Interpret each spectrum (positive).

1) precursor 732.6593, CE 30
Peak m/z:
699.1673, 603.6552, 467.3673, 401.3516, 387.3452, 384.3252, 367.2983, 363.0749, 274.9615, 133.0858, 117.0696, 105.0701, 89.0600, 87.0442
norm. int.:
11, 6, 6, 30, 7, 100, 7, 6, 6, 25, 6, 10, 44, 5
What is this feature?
Fragments with one fitting formula: 133.0858 C6H13O3+, 117.0696 C9H9+, 105.0701 C8H9+, 89.0600 C4H9O2+, 87.0442 C4H7O2+. Often a marker: 133.0858 (polyethylene glycol unit), 89.0600 (polyethylene glycol unit); isomers are possible. Elutes at 16.0 min.

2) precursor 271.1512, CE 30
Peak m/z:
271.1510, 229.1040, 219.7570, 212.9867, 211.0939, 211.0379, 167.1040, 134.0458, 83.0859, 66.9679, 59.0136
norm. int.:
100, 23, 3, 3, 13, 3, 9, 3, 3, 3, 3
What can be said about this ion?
Mass differences fit C3H6 to 229.1040. Fragments with one fitting formula: 83.0859 C6H11+. Elutes at 16.1 min.

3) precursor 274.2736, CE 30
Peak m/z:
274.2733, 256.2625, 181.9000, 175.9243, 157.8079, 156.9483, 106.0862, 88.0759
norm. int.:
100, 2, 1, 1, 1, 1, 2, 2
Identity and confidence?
[M+H]+ of C16H35NO2; a weak lead is Lauryldiethanolamine, CCCCCCCCCCCCN(CCO)CCO or something close to it. Elutes at 16.0 min.

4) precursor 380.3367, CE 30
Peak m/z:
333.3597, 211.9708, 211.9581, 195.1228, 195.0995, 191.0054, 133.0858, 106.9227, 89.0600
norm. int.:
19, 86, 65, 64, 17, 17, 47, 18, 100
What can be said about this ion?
[M+NH4]+ of C20H42O5; probably 3,6,9,12-Tetraoxatetracosan-1-ol, CCCCCCCCCCCCOCCOCCOCCOCCO or a near isomer. Some main peaks are unassigned, so the spectrum may be mixed. Elutes at 16.1 min.

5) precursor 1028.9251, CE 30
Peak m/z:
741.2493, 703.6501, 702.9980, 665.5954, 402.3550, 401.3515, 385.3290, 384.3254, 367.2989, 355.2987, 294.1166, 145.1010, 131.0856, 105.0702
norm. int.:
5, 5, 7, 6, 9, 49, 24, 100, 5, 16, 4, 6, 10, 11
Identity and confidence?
Fragments with one fitting formula: 145.1010 C11H13+, 131.0856 C10H11+, 105.0702 C8H9+. Elutes at 16.1 min.

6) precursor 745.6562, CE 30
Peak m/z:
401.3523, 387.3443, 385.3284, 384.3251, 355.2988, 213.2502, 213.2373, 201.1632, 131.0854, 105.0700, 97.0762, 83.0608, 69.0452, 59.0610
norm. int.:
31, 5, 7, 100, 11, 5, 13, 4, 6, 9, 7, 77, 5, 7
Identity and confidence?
Fragments with one fitting formula: 131.0854 C10H11+, 105.0700 C8H9+, 97.0762 C5H9N2+, 83.0608 C4H7N2+, 69.0452 C3H5N2+. Elutes at 16.1 min.

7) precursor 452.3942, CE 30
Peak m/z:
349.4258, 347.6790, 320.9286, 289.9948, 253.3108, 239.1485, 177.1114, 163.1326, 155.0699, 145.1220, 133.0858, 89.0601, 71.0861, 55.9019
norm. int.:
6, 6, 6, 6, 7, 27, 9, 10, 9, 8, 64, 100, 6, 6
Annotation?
[M+NH4]+ of C24H50O6; a weak lead is CCCCCCCCCCCCCCOCCOCCOCCOCCOCCO or something close to it. Class: Organooxygen compounds. Confidence 0.52. Elutes at 16.1 min.
Possible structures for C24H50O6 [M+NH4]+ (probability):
- CCCCCCCCCCCCCCOCCOCCOCCOCCOCCO, p=42%
- not listed, p=58%
Annotated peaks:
- 71.0861 = C5H11+
- 145.1220 = C8H17O2+
- 155.0699 = C8H11O3+
- 163.1326 = C8H19O3+
- 239.1485 = C10H23O6+

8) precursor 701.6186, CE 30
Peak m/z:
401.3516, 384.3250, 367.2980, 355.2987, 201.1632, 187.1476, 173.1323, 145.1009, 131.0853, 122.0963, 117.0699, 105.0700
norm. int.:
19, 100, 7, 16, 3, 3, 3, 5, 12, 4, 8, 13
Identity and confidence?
Best ion formula, uncertain: C44H81N2O4+. Class: Fatty Acyls. Confidence 0.67. Elutes at 16.0 min.
Possible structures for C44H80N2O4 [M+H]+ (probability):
- CCCCCCC(O)CCCCCCCCCCC(=O)NCc1cccc(CNC(=O)CCCCCCCCCCC(O)CCCCCC)c1, p=51%
- not listed, p=49%
Annotated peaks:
- 105.0700 = C8H9+
- 117.0699 = C9H9+
- 122.0963 = C8H12N+
- 131.0853 = C10H11+
- 145.1009 = C11H13+

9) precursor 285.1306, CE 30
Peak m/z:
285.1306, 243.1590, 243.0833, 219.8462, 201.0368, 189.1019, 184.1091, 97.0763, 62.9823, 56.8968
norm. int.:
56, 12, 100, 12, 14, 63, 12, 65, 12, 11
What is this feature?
Mass differences fit C3H6 to 243.0833. Fragments with one fitting formula: 97.0763 C5H9N2+. Elutes at 16.1 min.

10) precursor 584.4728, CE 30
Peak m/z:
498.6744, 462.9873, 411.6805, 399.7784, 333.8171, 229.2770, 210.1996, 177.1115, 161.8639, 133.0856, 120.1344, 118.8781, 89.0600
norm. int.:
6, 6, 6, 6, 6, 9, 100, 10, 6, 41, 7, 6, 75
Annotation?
C30H66NO9+; most likely C30H62O9 as [M+NH4]+. No structure assigned. Confidence 0.74. Elutes at 16.0 min.
Possible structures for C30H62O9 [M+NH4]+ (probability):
- CCCCCCCCCCCCCCOCCOCCOCCOCCOCCOCCOCCOCCO, p=42%
- CCCCCCCCOCCOCCOCCOCCOCCOCCOCCOCCOCCCCCC, p=6%
- CCCCCCCOCCOCCOCCOCCOCCOCCOCCOCCOCCCCCCC, p=4%
- not listed, p=48%
Annotated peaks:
- 89.0600 = C4H9O2+
- 133.0856 = C6H13O3+
- 177.1115 = C8H17O4+

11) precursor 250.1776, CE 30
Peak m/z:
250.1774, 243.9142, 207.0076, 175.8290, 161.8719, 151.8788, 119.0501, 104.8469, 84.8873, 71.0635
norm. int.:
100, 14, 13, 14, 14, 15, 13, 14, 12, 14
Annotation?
Ion formula C13H25NNaO2+; adduct and structure open. This ion alone may not settle the call. Elutes at 16.0 min.

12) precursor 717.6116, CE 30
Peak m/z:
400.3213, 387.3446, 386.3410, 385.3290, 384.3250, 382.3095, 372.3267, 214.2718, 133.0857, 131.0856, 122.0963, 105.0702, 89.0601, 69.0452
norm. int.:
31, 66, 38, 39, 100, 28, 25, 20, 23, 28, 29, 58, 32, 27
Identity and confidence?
Fragments with one fitting formula: 133.0857 C6H13O3+, 131.0856 C10H11+, 122.0963 C8H12N+, 105.0702 C8H9+, 89.0601 C4H9O2+, 69.0452 C3H5N2+. Often a marker: 133.0857 (polyethylene glycol unit), 89.0601 (polyethylene glycol unit); isomers are possible. The spectrum may be mixed. Elutes at 16.0 min.

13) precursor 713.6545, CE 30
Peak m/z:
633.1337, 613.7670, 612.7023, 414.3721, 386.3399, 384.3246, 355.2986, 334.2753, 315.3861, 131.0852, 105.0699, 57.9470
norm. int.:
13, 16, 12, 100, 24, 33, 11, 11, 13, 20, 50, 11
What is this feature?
Fragments with one fitting formula: 131.0852 C10H11+, 105.0699 C8H9+. Elutes at 16.0 min.

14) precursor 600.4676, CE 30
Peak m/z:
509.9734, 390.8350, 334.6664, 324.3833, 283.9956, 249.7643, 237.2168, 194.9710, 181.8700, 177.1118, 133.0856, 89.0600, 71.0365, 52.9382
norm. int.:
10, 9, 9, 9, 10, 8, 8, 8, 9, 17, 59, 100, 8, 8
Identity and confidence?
[M+NH4]+ of C30H62O10; probably Polidocanol, CCCCCCCCCCCCOCCOCCOCCOCCOCCOCCOCCOCCOCCO or a near isomer. Class: Organooxygen compounds. Confidence 0.78. Elutes at 16.1 min.
Possible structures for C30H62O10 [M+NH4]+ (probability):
- Polidocanol, CCCCCCCCCCCCOCCOCCOCCOCCOCCOCCOCCOCCOCCO, p=78%
- not listed, p=22%
Annotated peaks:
- 89.0600 = C4H9O2+
- 133.0856 = C6H13O3+
- 177.1118 = C8H17O4+

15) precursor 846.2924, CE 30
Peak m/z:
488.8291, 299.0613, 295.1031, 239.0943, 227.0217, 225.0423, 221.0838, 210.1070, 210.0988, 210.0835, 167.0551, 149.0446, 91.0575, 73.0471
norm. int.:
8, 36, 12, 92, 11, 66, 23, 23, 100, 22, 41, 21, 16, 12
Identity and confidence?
Likely siloxane background ion. Confidence 0.95. Elutes at 16.1 min.

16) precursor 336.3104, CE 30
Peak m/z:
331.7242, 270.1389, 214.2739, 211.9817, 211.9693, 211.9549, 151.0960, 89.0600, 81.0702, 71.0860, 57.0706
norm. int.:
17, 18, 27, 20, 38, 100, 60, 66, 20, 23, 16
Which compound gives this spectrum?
Best ion formula, uncertain: C18H42NO4+. This scan alone may not settle the call. Elutes at 16.1 min.

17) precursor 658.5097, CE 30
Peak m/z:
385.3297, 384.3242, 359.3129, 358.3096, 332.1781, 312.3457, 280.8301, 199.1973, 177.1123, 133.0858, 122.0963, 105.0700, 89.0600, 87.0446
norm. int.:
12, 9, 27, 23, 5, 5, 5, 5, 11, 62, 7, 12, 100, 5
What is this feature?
C33H72NO11+; most likely C33H68O11 as [M+NH4]+. No structure assigned. Class: Organooxygen compounds. Confidence 0.73. The spectrum may be mixed. Elutes at 16.1 min.
Possible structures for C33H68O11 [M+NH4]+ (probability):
- C13-Alcohol-10-ethoxylate, CCCCCCCCCCCCCOCCOCCOCCOCCOCCOCCOCCOCCOCCOCCO, p=11%
- CCCCCCCCCCCC(C)OCCOCCOCCOCCOCCOCCOCCOCCOCCOCCO, p=11%
- CC(C)CCCCCCCCCCOCCOCCOCCOCCOCCOCCOCCOCCOCCOCCO, p=5%
- not listed, p=73%
Annotated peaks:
- 87.0446 = C4H7O2+
- 89.0600 = C4H9O2+
- 105.0700 = C8H9+
- 133.0858 = C6H13O3+
- 177.1123 = C8H17O4+

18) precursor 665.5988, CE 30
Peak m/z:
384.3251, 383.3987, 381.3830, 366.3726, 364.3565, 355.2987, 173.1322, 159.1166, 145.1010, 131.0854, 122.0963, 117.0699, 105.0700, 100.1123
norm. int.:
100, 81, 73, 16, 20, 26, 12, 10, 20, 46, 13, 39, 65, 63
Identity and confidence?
Fragments with one fitting formula: 173.1322 C13H17+, 159.1166 C12H15+, 145.1010 C11H13+, 131.0854 C10H11+, 122.0963 C8H12N+, 117.0699 C9H9+, 105.0700 C8H9+, 100.1123 C6H14N+. The spectrum may be mixed. Elutes at 16.0 min.

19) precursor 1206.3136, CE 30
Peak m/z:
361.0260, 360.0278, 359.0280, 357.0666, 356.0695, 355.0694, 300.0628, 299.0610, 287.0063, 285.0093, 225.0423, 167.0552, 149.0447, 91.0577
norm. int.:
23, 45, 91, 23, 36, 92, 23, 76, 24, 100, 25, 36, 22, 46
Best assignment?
Likely siloxane background ion. Confidence 0.95. Elutes at 16.1 min.

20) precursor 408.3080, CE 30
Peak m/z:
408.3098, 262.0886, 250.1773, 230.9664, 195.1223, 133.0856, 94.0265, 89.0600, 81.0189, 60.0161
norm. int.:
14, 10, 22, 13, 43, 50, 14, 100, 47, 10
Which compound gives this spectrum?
Fragments with one fitting formula: 133.0856 C6H13O3+, 89.0600 C4H9O2+. Often a marker: 133.0856 (polyethylene glycol unit), 89.0600 (polyethylene glycol unit); isomers are possible. Elutes at 16.0 min.

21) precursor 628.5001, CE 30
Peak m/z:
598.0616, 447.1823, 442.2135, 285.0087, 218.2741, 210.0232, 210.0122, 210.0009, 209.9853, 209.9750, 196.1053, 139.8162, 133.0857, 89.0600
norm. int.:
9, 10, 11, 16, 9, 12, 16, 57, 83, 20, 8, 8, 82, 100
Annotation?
Fragments with one fitting formula: 133.0857 C6H13O3+, 89.0600 C4H9O2+. Often a marker: 133.0857 (polyethylene glycol unit), 89.0600 (polyethylene glycol unit); isomers are possible. Elutes at 16.0 min.

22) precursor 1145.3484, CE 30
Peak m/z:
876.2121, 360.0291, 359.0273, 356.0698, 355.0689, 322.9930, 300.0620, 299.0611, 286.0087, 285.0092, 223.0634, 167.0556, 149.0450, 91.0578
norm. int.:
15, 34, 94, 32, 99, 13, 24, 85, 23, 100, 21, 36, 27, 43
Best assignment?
Likely siloxane background ion. Confidence 0.95. Elutes at 16.1 min.

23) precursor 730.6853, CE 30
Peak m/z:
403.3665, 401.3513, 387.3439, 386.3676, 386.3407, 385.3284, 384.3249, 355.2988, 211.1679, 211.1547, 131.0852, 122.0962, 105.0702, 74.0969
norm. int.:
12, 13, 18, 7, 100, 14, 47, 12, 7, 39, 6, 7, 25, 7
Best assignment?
Fragments with one fitting formula: 131.0852 C10H11+, 122.0962 C8H12N+, 105.0702 C8H9+, 74.0969 C4H12N+. Elutes at 16.0 min.

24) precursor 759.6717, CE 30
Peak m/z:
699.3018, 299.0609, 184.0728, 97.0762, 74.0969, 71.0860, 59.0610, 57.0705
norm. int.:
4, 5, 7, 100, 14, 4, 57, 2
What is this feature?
Fragments with one fitting formula: 97.0762 C5H9N2+, 74.0969 C4H12N+. The spectrum may be mixed. Elutes at 16.0 min.

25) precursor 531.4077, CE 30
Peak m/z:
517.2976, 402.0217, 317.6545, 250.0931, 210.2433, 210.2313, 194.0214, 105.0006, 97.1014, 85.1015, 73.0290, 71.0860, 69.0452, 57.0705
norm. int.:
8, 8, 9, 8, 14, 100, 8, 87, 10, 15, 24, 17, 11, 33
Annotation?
Fragments with one fitting formula: 97.1014 C7H13+, 85.1015 C6H13+, 73.0290 C3H5O2+, 71.0860 C5H11+, 69.0452 C3H5N2+. Elutes at 16.0 min.

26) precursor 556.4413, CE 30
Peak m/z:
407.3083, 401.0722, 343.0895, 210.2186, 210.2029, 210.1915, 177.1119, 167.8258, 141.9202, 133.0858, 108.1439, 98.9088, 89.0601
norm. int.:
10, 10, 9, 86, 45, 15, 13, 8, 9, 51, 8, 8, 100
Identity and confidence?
Best ion formula, uncertain: C28H62NO9+. This spectrum alone may not be enough to confirm it. Elutes at 16.1 min.

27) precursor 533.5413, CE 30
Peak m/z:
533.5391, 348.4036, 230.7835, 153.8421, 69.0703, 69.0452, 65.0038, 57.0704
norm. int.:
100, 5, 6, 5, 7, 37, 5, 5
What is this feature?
Fragments with one fitting formula: 69.0703 C5H9+, 69.0452 C3H5N2+, 57.0704 C4H9+. Ranked ion formulas (unconfirmed): C35H69N2O+, score 0.19. Elutes at 16.1 min.

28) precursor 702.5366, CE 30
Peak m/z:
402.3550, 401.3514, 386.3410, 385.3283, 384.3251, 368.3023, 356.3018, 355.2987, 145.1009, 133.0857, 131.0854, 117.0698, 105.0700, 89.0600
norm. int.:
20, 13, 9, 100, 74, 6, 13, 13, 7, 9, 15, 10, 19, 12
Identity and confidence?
Fragments with one fitting formula: 145.1009 C11H13+, 133.0857 C6H13O3+, 131.0854 C10H11+, 117.0698 C9H9+, 105.0700 C8H9+, 89.0600 C4H9O2+. The spectrum may be mixed. Elutes at 16.0 min.

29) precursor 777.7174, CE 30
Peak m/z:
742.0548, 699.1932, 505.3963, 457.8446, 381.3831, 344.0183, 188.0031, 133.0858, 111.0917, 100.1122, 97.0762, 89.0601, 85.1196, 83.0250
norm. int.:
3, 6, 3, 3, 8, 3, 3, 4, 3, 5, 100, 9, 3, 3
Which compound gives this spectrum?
Fragments with one fitting formula: 97.0762 C5H9N2+, 89.0601 C4H9O2+. Elutes at 16.0 min.

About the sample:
Mass spectrometer: Thermo Q Exactive HF-X Orbitrap
Preparation in this study: Plasma fractionated by FPLC (Superose 6); lipids extracted with MTBE/methanol/water with SPLASH internal standard; reversed-phase C30 LC-MS, Q Exactive HF-X, polarity switching, 200-1400 m/z.
Run type: pooled QC
Method: reversed phase C30, polarity switching
Sample: chromatography: Reversed phase; Thermo Accucore C30 (150 x 2.1 mm, 2.6 µm); material: Blood (plasma); sample source: Plasma VLDL Fraction
Study: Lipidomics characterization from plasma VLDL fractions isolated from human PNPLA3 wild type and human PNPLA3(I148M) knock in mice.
